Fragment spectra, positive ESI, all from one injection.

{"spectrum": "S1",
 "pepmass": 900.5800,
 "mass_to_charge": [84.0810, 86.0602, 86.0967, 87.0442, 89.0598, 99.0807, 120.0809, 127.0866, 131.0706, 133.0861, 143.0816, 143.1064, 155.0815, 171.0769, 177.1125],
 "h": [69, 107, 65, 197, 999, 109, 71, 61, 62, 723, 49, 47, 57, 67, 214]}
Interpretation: Fragments with one fitting formula: 171.0769 C7H11N2O3+, 155.0815 C7H11N2O2+, 133.0861 C6H13O3+, 131.0706 C6H11O3+, 127.0866 C6H11N2O+, 120.0809 C8H10N+, 99.0807 C6H11O+, 89.0598 C4H9O2+, 87.0442 C4H7O2+, 86.0967 C5H12N+, 86.0602 C4H8NO+, 84.0810 C5H10N+. Commonly read as 133.0861 (polyethylene glycol unit), 89.0598 (polyethylene glycol unit), though other structures fit. No confident formula. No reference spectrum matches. Observed at 6.1 min.

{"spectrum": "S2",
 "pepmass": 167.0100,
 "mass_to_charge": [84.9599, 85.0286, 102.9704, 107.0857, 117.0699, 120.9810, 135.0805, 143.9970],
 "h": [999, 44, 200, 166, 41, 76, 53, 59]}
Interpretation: Probably not a sample metabolite as such: calcium adduct ion, CaC3H8N2O2Na+. Confidence 0.86. Observed at 6.1 min.

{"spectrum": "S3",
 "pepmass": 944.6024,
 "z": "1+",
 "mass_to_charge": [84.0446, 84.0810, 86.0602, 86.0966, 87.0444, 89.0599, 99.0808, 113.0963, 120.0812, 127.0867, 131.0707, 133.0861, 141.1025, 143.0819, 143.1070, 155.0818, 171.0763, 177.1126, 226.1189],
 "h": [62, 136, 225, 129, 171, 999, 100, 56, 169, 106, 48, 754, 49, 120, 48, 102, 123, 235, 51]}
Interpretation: Ion formula probably C42H90NO21+. Confidence 0.61. Observed at 6.2 min.
Fragment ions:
87.0444 = C4H7O2+
89.0599 = C4H9O2+
99.0808 = C6H11O+
113.0963 = C7H13O+
131.0707 = C6H11O3+
133.0861 = C6H13O3+
143.1070 = C8H15O2+
177.1126 = C8H17O4+

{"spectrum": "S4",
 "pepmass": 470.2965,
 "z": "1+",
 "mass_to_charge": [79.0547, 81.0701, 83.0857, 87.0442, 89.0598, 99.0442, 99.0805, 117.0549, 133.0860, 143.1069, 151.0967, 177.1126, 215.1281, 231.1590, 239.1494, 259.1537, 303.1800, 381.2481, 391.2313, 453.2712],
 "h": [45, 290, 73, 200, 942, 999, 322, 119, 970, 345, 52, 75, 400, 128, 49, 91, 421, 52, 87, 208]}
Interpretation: C21H44NO10+; most likely C21H40O10 as [M+NH4]+. No structure assigned. Confidence 0.90. Observed at 6.3 min.
Fragment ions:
79.0547 = C6H7+
81.0701 = C6H9+
83.0857 = C6H11+
87.0442 = C4H7O2+
89.0598 = C4H9O2+
99.0442 = C5H7O2+
99.0805 = C6H11O+
117.0549 = C5H9O3+
133.0860 = C6H13O3+
143.1069 = C8H15O2+
151.0967 = C6H15O4+
177.1126 = C8H17O4+
215.1281 = C11H19O4+
231.1590 = C12H23O4+
239.1494 = C10H23O6+
381.2481 = C18H37O8+ (loss of C3H7NO2)
391.2313 = C19H35O8+ (loss of C2H9NO2)
453.2712 = C21H41O10+ (loss of NH3)

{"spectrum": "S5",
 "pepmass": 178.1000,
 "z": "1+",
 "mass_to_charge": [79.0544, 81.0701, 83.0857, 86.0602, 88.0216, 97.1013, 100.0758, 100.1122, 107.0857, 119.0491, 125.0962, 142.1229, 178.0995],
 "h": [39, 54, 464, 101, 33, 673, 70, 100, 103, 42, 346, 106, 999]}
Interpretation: Tentatively 8-chlorooctanamide, NC(=O)CCCCCCCCl (C8H16ClNO, [M+H]+). Likely class: Fatty Acyls. Confidence 0.64. Observed at 6.6 min.
Chance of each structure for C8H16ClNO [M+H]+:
64% 8-chlorooctanamide, NC(=O)CCCCCCCCl
36% none of these
Fragment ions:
79.0544 = C6H7+ (loss of C2H10ClNO)
81.0701 = C6H9+ (loss of C2H8ClNO)
83.0857 = C6H11+ (loss of C2H6ClNO)
86.0602 = C4H8NO+ (loss of C4H9Cl)
97.1013 = C7H13+ (loss of CH4ClNO)
100.0758 = C5H10NO+ (loss of C3H7Cl)
100.1122 = C6H14N+ (loss of C2H3ClO)
142.1229 = C8H16NO+ (loss of HCl)
178.0995 = C8H17ClNO+ (precursor)

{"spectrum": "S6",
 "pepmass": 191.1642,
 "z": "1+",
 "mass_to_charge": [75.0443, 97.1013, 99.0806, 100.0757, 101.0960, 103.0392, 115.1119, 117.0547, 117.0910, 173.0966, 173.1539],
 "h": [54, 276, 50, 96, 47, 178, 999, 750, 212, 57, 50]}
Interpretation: Ion formula probably C10H23O3+. Confidence 0.69. Observed at 6.9 min.
Fragment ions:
75.0443 = C3H7O2+
97.1013 = C7H13+ (loss of C3H10O3)
99.0806 = C6H11O+ (loss of C4H12O2)
101.0960 = C6H13O+ (loss of C4H10O2)
115.1119 = C7H15O+ (loss of C3H8O2)
117.0910 = C6H13O2+ (loss of C4H10O)
173.1539 = C10H21O2+ (loss of H2O)

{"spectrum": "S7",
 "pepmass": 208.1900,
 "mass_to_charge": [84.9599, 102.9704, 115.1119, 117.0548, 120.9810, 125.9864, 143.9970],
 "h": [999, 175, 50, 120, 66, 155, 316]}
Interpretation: Ion formula probably C10H26NO3+. A better scan would help confirm this. Much of the strong signal is not assigned to this ion. Observed at 6.9 min.

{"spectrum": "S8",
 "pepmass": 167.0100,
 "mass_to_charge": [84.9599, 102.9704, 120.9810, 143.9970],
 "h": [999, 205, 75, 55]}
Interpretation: Probably not a sample metabolite as such: calcium adduct ion, CaC3H8N2O2Na+. Confidence 0.86. Observed at 7.0 min.

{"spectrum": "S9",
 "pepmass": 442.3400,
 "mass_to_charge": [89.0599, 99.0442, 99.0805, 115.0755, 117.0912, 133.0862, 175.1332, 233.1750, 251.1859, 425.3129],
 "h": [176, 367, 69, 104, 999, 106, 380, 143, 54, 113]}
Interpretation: Likely PPG (7), CC(O)COC(C)COC(C)COC(C)COC(C)COC(C)COC(C)CO (C21H44O8, [M+NH4]+). Likely class: Organooxygen compounds. Confidence 0.73. Observed at 7.1 min.
Chance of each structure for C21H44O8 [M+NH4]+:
73% PPG (7), CC(O)COC(C)COC(C)COC(C)COC(C)COC(C)COC(C)CO
4% CC(O)COCC(C)OCC(C)OCC(C)OCC(C)OCC(C)OCC(C)O
23% none of these
Fragment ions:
89.0599 = C4H9O2+ from *COC(C)CO
99.0442 = C5H7O2+
99.0805 = C6H11O+
115.0755 = C6H11O2+
117.0912 = C6H13O2+
133.0862 = C6H13O3+
175.1332 = C9H19O3+
233.1750 = C12H25O4+
251.1859 = C12H27O5+
425.3129 = C21H45O8+ (loss of NH3)

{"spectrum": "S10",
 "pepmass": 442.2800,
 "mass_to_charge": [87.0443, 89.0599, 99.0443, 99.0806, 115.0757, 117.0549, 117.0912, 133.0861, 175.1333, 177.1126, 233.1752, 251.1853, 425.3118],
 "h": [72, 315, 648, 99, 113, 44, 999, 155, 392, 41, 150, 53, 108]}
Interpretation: Tentative formulas, best first: C23H40NO7+, score 0.78. Under C23H40NO7+: fragment formulas: 251.1853 C12H27O5+, 233.1752 C12H25O4+, 177.1126 C8H17O4+, 175.1333 C9H19O3+, 133.0861 C6H13O3+, 117.0912 C6H13O2+, 117.0549 C5H9O3+, 115.0757 C6H11O2+, 99.0806 C6H11O+, 99.0443 C5H7O2+, 89.0599 C4H9O2+, 87.0443 C4H7O2+. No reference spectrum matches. Observed at 7.1 min.

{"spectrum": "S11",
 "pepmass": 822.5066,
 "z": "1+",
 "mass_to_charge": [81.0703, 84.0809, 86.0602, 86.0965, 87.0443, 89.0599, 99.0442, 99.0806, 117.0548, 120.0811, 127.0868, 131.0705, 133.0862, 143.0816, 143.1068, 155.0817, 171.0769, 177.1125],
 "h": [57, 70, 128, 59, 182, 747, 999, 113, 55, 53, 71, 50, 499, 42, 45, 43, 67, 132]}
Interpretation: Ion formula probably C37H76NO18+. Confidence 0.59. Observed at 7.1 min.
Fragment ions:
81.0703 = C6H9+
87.0443 = C4H7O2+
89.0599 = C4H9O2+
99.0442 = C5H7O2+
99.0806 = C6H11O+
117.0548 = C5H9O3+
131.0705 = C6H11O3+
133.0862 = C6H13O3+
143.1068 = C8H15O2+
177.1125 = C8H17O4+

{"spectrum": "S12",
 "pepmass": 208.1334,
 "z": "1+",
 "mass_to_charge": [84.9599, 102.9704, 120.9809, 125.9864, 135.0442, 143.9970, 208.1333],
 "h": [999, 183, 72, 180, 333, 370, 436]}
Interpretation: Ion formula probably C12H18NO2+. This ion alone may not settle the call. Much of the strong signal is not assigned to this ion. Observed at 7.3 min.

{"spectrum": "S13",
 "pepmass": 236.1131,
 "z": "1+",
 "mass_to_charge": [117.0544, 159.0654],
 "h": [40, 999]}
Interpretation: [M+NH4]+ of C9H14O6; probably triacetin, CC(=O)OCC(COC(C)=O)OC(C)=O or a near isomer. Confidence 0.82. Observed at 7.3 min.
Chance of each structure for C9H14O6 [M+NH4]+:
45% triacetin, CC(=O)OCC(COC(C)=O)OC(C)=O
55% none of these
Fragment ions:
117.0544 = C5H9O3+
159.0654 = C7H11O4+ (loss of C2H7NO2)

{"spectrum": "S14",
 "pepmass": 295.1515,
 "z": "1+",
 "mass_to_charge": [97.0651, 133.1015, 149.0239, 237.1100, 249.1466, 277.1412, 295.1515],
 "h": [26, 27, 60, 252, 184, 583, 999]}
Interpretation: Losses from the precursor: H2O to 277.1412, CH2O2 to 249.1466. Tentative formulas, best first: C14H24NaO5+, score 0.32. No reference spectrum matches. Observed at 7.3 min.

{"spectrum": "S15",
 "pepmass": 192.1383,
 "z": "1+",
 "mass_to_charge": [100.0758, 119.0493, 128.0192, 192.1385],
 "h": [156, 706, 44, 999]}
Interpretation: Tentatively DEET, CCN(CC)C(=O)c1cccc(C)c1 (C12H17NO, [M+H]+). Likely class: Benzene and substituted derivatives. Confidence 0.52. Observed at 7.4 min.
Chance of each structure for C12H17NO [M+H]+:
52% DEET, CCN(CC)C(=O)c1cccc(C)c1
48% none of these
Fragment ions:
100.0758 = C5H10NO+ (loss of C7H8)
119.0493 = C8H7O+ (loss of C4H11N)
192.1385 = C12H18NO+ (precursor)

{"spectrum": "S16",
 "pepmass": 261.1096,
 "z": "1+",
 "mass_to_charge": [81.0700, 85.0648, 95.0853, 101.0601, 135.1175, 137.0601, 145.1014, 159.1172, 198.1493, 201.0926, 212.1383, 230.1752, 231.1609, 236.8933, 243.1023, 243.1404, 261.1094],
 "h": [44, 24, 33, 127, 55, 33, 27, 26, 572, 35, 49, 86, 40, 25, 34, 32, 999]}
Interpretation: Ion formula probably C13H18NaO4+. A better scan would help confirm this. Observed at 7.4 min.

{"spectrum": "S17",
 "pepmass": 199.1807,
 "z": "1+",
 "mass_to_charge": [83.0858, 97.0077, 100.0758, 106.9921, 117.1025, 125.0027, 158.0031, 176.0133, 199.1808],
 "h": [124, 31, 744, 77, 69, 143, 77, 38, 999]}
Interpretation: C11H23N2O+; most likely C11H22N2O as [M+H]+. No structure assigned. Confidence 0.78. Observed at 7.5 min.
Fragment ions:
83.0858 = C6H11+
100.0758 = C5H10NO+ (loss of C6H13N)
117.1025 = C5H13N2O+ (loss of C6H10)
199.1808 = C11H23N2O+ (precursor)

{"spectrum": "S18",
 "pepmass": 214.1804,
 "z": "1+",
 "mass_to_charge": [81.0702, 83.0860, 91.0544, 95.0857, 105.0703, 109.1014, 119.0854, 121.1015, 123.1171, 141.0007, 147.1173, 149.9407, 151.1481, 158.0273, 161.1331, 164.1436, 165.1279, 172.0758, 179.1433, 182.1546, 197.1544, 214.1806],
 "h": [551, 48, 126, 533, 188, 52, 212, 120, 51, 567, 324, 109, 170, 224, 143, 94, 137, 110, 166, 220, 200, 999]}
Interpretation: C12H24NO2+; most likely C12H23NO2 as [M+H]+. No structure assigned. Confidence 0.94. Observed at 7.7 min.
Fragment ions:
81.0702 = C6H9+
83.0860 = C6H11+
91.0544 = C7H7+
95.0857 = C7H11+
105.0703 = C8H9+
109.1014 = C8H13+
119.0854 = C9H11+ (loss of C3H13NO2)
121.1015 = C9H13+ (loss of C3H11NO2)
123.1171 = C9H15+ (loss of C3H9NO2)
147.1173 = C11H15+ (loss of CH9NO2)
151.1481 = C11H19+ (loss of CH5NO2)
161.1331 = C12H17+ (loss of 2 H2O + NH3)
164.1436 = C11H18N+ (loss of CH6O2)
165.1279 = C11H17O+ (loss of CH7NO)
179.1433 = C12H19O+ (loss of H2O + NH3)
182.1546 = C11H20NO+ (loss of CH4O)
197.1544 = C12H21O2+ (loss of NH3)
214.1806 = C12H24NO2+ (precursor)

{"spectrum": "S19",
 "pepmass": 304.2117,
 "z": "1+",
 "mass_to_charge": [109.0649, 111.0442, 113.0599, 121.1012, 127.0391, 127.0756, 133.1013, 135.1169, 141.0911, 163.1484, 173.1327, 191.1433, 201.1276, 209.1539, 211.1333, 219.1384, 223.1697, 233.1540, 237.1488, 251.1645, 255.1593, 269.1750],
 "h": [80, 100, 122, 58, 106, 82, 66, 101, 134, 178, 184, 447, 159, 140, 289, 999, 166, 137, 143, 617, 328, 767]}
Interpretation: Ion formula probably C15H30NO5+. This ion alone may not settle the call. Confidence 0.67. Observed at 7.7 min.
Fragment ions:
109.0649 = C7H9O+
111.0442 = C6H7O2+
113.0599 = C6H9O2+
121.1012 = C9H13+
127.0391 = C6H7O3+
127.0756 = C7H11O2+
133.1013 = C10H13+
135.1169 = C10H15+
141.0911 = C8H13O2+
163.1484 = C12H19+
173.1327 = C13H17+
191.1433 = C13H19O+
201.1276 = C14H17O+
209.1539 = C13H21O2+ (loss of C2H9NO3)
211.1333 = C12H19O3+ (loss of C3H11NO2)
219.1384 = C14H19O2+ (loss of CH11NO3)
223.1697 = C14H23O2+ (loss of CH7NO3)
233.1540 = C15H21O2+ (loss of H9NO3)
237.1488 = C14H21O3+ (loss of CH9NO2)
251.1645 = C15H23O3+ (loss of 2 H2O + NH3)
255.1593 = C14H23O4+ (loss of CH7NO)
269.1750 = C15H25O4+ (loss of H2O + NH3)

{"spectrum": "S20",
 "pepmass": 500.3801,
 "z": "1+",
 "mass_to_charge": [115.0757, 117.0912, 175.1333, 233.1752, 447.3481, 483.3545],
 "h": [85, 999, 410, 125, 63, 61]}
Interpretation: Likely PPG (8), CC(O)COC(C)COC(C)COC(C)COC(C)COC(C)COC(C)COC(C)CO (C24H50O9, [M+NH4]+). Likely class: Organooxygen compounds. Confidence 0.77. Observed at 7.7 min.
Chance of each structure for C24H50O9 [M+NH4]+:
77% PPG (8), CC(O)COC(C)COC(C)COC(C)COC(C)COC(C)COC(C)COC(C)CO
5% OCCCOCCCOCCCOCCCOCCCOCCCOCCCOCCCO
4% CC(O)COC(C)COC(C)COC(C)COCC(C)OCC(C)OCC(C)OCC(C)O
14% none of these
Fragment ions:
115.0757 = C6H11O2+
117.0912 = C6H13O2+
175.1333 = C9H19O3+
233.1752 = C12H25O4+
483.3545 = C24H51O9+ (loss of NH3)

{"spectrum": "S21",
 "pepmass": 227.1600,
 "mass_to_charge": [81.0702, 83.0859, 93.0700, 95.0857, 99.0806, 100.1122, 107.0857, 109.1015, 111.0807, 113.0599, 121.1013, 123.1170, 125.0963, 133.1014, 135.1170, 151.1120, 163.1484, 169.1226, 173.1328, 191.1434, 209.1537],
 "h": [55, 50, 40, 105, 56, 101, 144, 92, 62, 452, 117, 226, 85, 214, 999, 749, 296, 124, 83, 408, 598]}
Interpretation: No confident formula. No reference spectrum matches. Observed at 7.8 min.

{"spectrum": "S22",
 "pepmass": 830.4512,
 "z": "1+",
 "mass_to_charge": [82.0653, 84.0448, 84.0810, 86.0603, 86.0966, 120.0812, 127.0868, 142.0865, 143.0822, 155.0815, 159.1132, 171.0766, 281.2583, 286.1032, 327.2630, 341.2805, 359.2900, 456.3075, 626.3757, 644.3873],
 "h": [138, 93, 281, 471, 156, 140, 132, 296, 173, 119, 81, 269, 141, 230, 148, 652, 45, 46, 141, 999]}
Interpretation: Fragments with one fitting formula: 171.0766 C7H11N2O3+, 159.1132 C7H15N2O2+, 155.0815 C7H11N2O2+, 142.0865 C7H12NO2+, 127.0868 C6H11N2O+, 120.0812 C8H10N+, 86.0966 C5H12N+, 86.0603 C4H8NO+, 84.0810 C5H10N+, 84.0448 C4H6NO+, 82.0653 C5H8N+. Commonly read as 86.0966 (leucine or isoleucine immonium), 84.0810 (lysine or pipecolate immonium), though other structures fit. No confident formula. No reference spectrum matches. Observed at 7.9 min.

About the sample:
Source given for the study: environmental samples
Acquired on: Q Exactive
Preparation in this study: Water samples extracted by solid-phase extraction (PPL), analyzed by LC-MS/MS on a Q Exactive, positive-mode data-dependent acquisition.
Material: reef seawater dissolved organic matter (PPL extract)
Extract: solid-phase extraction (PPL)
Setting: coral reef, Moorea
Project: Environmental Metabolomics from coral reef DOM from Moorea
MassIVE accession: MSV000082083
